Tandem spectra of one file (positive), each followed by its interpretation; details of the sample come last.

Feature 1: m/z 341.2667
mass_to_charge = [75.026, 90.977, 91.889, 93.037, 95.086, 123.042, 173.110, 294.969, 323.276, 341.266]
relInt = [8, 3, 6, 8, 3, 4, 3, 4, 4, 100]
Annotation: The ion is C18H38NaO4+. This ion alone may not settle the call. RT = 5.9 min

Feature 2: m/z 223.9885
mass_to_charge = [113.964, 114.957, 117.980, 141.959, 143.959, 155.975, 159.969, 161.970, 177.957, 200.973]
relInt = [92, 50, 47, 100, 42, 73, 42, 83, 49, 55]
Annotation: Likely inorganic or metal-containing ion. Confidence 0.80. RT = 5.9 min

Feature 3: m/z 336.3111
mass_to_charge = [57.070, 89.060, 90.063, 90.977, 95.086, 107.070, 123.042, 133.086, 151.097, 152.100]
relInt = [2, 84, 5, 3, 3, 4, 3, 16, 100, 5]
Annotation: Likely Triethylene Glycol Monododecyl Ether, CCCCCCCCCCCCOCCOCCOCCO or a close isomer (C18H38O4, [M+NH4]+). Confidence 0.77. RT = 5.9 min.
Peak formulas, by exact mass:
- m/z 151.097 C6H15O4+
Candidates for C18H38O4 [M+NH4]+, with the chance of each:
- Triethylene Glycol Monododecyl Ether, CCCCCCCCCCCCOCCOCCOCCO (0.77)
- 2-[2-(2-dodecan-2-yloxyethoxy)ethoxy]ethanol, CCCCCCCCCCC(C)OCCOCCOCCO (0.05)
- 2-[2-(2-dodecan-3-yloxyethoxy)ethoxy]ethanol, CCCCCCCCCC(CC)OCCOCCOCCO (0.04)
- not listed (0.14)

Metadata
Source: Homo sapiens
Instrument: Q Exactive
Study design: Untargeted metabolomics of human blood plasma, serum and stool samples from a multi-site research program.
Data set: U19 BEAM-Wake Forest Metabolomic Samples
